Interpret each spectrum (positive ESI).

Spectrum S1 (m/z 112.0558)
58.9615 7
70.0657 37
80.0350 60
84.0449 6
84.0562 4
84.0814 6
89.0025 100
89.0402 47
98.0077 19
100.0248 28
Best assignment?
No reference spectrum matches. No formula scored well. RT = 459 s

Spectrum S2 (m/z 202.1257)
55.0549 41 = C4H7+
58.0658 21 = C3H8N+
69.0705 21 = C5H9+
79.0548 24 = C6H7+
82.0657 26 = C5H8N+
93.0704 39 = C7H9+
96.0812 23 = C6H10N+
138.1278 49 = C9H16N+ loss of CH4OS
184.2060 24
202.1260 100 = C10H20NOS+ precursor
Best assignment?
[M+H]+ of C10H19NOS; best candidate, uncertain: 9-methanesulfinylnonanenitrile, C[S+]([O-])CCCCCCCCC#N. (p = 0.65). RT = 472 s.
Possible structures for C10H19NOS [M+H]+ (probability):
9-methanesulfinylnonanenitrile, C[S+]([O-])CCCCCCCCC#N: 0.65
something else: 0.35

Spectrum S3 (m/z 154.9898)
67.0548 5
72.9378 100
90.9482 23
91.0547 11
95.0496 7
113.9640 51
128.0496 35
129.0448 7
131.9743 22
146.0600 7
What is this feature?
Likely inorganic or metal-containing ion. (p = 0.80). RT = 486 s

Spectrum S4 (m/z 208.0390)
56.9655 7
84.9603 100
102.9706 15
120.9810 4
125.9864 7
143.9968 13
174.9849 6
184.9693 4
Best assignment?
Likely inorganic or metal-containing ion. (p = 0.80). RT = 473 s

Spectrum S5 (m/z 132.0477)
61.0113 36 = C2H5S+ loss of C3H5NO
68.0502 7 = C4H6N+ loss of CH4OS
71.9909 7 = C2H2NS+ loss of C3H8O
78.9976 4
97.0081 6
99.0037 12
100.0220 14 = C4H6NS+ loss of CH4O
104.0168 20 = C3H6NOS+ loss of C2H4
122.0194 16
132.0479 100 = C5H10NOS+ precursor
Which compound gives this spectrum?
Best ion formula, uncertain: C5H10NOS+. (p = 0.51). RT = 457 s

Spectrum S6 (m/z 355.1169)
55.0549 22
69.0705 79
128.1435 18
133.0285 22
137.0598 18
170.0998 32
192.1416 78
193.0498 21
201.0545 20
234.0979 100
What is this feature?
Best ion formula, uncertain: C20H19O6+. RT = 488 s

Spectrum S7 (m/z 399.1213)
117.0575 6
130.0653 23 = C9H8N+
132.0445 12 = C8H6NO+
132.0809 9 = C9H10N+
145.0524 6
147.0679 11 = C9H9NO+•
148.0757 5 = C9H10NO+
160.0757 100 = C10H10NO+
204.0477 6 = C11H10NOS+
237.0691 9 = C11H13N2O2S+
What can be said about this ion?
[M+H]+ of C17H22N2O7S; a weak lead is COc1cccc2[nH]cc(CC(=NO)SC3OC(CO)C(O)C(O)C3O)c12 or something close to it. (p = 0.52). RT = 483 s.
Possible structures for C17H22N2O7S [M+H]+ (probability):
COc1cccc2[nH]cc(CC(=NO)SC3OC(CO)C(O)C(O)C3O)c12: 0.26
COc1cccc2[nH]cc(CC(S)=NOC3OC(CO)C(O)C(O)C3O)c12 (in silico): 0.04
something else: 0.70

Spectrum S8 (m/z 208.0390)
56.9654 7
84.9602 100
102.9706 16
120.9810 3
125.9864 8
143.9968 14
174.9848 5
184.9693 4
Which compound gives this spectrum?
Likely inorganic or metal-containing ion. (p = 0.80). RT = 496 s

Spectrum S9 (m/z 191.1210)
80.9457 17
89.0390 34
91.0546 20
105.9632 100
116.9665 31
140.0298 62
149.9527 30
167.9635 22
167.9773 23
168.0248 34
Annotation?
Best ion formula, uncertain: C8H19N2OS+. This ion alone may not settle the call. Some main peaks are unassigned, so the spectrum may be mixed. RT = 477 s

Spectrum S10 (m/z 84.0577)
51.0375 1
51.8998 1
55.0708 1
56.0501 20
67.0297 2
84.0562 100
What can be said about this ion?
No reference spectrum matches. No formula scored well. Small ions: 67.0297 C3H3N2+, 56.0501 C3H6N+. RT = 489 s

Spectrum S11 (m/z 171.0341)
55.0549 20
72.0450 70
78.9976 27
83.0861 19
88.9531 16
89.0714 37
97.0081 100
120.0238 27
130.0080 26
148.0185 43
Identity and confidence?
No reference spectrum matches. No formula scored well. Small ions: 55.0549 C4H7+. RT = 467 s

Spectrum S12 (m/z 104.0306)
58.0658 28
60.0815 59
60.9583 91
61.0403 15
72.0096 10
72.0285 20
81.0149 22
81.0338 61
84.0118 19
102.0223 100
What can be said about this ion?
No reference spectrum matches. No formula scored well. RT = 470 s

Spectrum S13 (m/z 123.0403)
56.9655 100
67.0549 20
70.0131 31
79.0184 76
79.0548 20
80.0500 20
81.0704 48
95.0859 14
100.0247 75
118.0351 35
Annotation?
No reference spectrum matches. No formula scored well. RT = 497 s

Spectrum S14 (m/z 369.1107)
85.0290 18 = C4H5O2+
91.0547 22 = C7H7+
97.0288 27 = C5H5O2+
119.0494 22 = C8H7O+
130.0652 100 = C9H8N+ indolylmethyl (quinolinium)
147.0441 19 = C9H7O2+
174.0373 22 = C10H8NS+
175.0391 17 = C10H7O3+
207.0585 28 = C10H11N2OS+ from *SC(Cc1c[nH]c2ccccc12)=NO
207.0653 38 = C11H11O4+
Identity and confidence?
[M+H]+ of C16H20N2O6S, probably 3-Indolylmethyldesulfoglucosinolate, OCC1OC(SC(Cc2c[nH]c3ccccc23)=NO)C(O)C(O)C1O. (p = 0.72). RT = 459 s.
Possible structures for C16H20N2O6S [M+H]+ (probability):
3-Indolylmethyldesulfoglucosinolate, OCC1OC(SC(Cc2c[nH]c3ccccc23)=NO)C(O)C(O)C1O: 0.72
something else: 0.28

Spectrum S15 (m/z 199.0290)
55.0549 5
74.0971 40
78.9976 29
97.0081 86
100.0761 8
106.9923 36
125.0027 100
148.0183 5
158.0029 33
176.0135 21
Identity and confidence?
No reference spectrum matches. No formula scored well. Small ions: 55.0549 C4H7+. RT = 499 s

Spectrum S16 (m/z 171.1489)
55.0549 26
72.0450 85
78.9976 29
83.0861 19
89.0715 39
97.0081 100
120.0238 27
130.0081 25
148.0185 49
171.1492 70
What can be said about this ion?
Likely formula C9H18N2O ([M+H]+, ion C9H19N2O+). Some main peaks are unassigned, so the spectrum may be mixed. RT = 469 s

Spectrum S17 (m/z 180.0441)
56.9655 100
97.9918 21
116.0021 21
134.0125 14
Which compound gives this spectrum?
Reads as calcium adduct ion (CaC6H10N3O+). (p = 0.90). RT = 481 s

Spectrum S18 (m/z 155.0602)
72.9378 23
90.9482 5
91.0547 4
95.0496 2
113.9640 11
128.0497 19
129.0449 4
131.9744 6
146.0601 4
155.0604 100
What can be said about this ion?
Best ion formula, uncertain: C10H7N2+. Possibly formed in the source. RT = 457 s

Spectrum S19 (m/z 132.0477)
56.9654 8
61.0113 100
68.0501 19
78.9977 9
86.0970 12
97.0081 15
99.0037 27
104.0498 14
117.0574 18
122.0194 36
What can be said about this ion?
Best ion formula, uncertain: C5H10NOS+. This ion alone may not settle the call. RT = 479 s

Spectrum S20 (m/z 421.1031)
130.0653 40 = C9H8N+
132.0809 19 = C9H10N+
160.0758 96 = C10H10NO+
182.0577 41 = C10H9NNaO+
185.0422 43
203.0525 19
209.0684 13 = C11H10N2NaO+
243.0741 28 = C11H12N2NaO3+
259.0511 100 = C11H12N2NaO2S+
421.1039 25 = C17H22N2NaO7S+ precursor
Which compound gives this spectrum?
[M+Na]+ of C17H22N2O7S; a weak lead is COc1cccc2[nH]cc(CC(=NO)SC3OC(CO)C(O)C(O)C3O)c12 or something close to it. (p = 0.51). RT = 473 s.
Possible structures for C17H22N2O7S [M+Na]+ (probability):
COc1cccc2[nH]cc(CC(=NO)SC3OC(CO)C(O)C(O)C3O)c12: 0.22
COn1cc(CC(=NO)SC2OC(CO)C(O)C(O)C2O)c2ccccc21 (in silico): 0.04
something else: 0.74

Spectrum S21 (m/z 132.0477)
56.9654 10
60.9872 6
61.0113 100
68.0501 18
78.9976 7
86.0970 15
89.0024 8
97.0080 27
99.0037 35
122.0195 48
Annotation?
Best ion formula, uncertain: C5H10NOS+. RT = 468 s

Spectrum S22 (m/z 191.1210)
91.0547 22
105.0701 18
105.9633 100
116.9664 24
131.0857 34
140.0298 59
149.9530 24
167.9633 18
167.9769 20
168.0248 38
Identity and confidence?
Best ion formula, uncertain: C8H19N2OS+. This ion alone may not settle the call. Some main peaks are unassigned, so the spectrum may be mixed. RT = 490 s

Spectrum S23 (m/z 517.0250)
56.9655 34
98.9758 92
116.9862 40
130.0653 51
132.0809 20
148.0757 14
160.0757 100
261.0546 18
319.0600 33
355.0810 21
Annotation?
Reads as calcium adduct ion (CaC17H16N3O12Na+). (p = 0.52). RT = 484 s

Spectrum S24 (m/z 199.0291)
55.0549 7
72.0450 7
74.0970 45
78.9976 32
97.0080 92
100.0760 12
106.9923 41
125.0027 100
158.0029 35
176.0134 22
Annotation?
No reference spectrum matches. No formula scored well. Small ions: 72.0450 C3H6NO+, 55.0549 C4H7+. RT = 476 s

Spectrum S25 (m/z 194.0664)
55.0549 38 = C4H7+
61.0113 33 = C2H5S+
67.0549 22 = C5H7+
69.0705 78 = C5H9+
71.9909 41 = C2H2NS+
79.0548 55 = C6H7+
80.9833 21 = CH5S2+
96.0812 100 = C6H10N+ loss of CH6OS2
113.0422 34 = C6H9S+ loss of CH7NOS
146.0634 43 = C6H12NOS+ loss of CH4S
What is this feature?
Best ion formula, uncertain: C7H16NOS2+. (p = 0.57). RT = 463 s.
Possible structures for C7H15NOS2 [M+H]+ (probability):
N-hydroxy-6-methylsulfanylhexanethioamide, CSCCCCCC(=S)NO: 0.06
CSCCCCCC(=N)SO (in silico): 0.06
something else: 0.88

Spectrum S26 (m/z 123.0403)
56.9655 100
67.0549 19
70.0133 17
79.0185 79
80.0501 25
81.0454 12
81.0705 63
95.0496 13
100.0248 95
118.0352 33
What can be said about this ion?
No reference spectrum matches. No formula scored well. RT = 485 s

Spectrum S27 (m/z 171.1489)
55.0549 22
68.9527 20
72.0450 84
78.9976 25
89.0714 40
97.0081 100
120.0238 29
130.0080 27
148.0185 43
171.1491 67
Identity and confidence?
The ion is C9H19N2O+. Some main peaks are unassigned, so the spectrum may be mixed. RT = 492 s

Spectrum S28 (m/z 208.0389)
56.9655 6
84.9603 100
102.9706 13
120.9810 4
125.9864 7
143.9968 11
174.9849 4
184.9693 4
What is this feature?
Likely inorganic or metal-containing ion. (p = 0.80). RT = 485 s

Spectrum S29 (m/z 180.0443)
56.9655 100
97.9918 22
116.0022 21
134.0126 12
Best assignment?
Reads as calcium adduct ion (CaC6H10N3O+). (p = 0.90). RT = 494 s

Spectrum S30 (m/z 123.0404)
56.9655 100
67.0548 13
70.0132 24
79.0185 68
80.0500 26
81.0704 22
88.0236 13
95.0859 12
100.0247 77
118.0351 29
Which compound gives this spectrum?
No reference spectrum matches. No formula scored well. Small ions: 67.0548 C5H7+. RT = 461 s

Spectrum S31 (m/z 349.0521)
105.0339 33 = C7H5O+
133.0285 100 = C8H5O2+
157.0108 88 = C4H6NaO5+
161.0234 41 = C9H5O3+
183.0054 12
193.0495 55 = C10H9O4+
215.0314 60 = C10H8NaO4+
236.0165 49 = C7H8O9+•
251.0401 47 = C8H11O9+ loss of C6H3Na
277.0548 11
Which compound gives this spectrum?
[M+Na]+ of C14H14O9; a weak lead is COc1cc(C=CC(=O)OC(CC(=O)O)C(=O)O)cc(O)c1O or something close to it. (p = 0.51). RT = 490 s.
Possible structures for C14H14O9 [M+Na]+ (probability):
COc1cc(C=CC(=O)OC(CC(=O)O)C(=O)O)cc(O)c1O: 0.19
something else: 0.81

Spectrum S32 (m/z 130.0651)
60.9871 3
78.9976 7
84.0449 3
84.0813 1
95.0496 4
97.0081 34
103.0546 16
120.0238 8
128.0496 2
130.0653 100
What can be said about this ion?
The ion is C9H8N+. RT = 477 s

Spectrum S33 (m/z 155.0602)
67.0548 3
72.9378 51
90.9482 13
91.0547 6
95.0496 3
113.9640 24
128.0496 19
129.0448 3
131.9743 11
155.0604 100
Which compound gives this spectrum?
Best ion formula, uncertain: C10H7N2+. The call may need more than this one scan. RT = 486 s

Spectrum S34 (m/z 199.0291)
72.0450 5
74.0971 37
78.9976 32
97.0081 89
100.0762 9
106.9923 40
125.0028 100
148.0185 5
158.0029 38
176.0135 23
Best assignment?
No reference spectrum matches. No formula scored well. Small ions: 72.0450 C3H6NO+. RT = 464 s

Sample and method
Organism: Arabidopsis thaliana
Acquired on: Q Exactive
Genotype: sulfotransferase 2a mutant
Method: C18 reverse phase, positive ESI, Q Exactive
Setting: ambient light
Treatment: wounding
Material: leaves
Time: 1 h after wounding
Extract: methanol-water (1:1)
Data set: Athaliana WT mutant 0-6h positive mode
Repository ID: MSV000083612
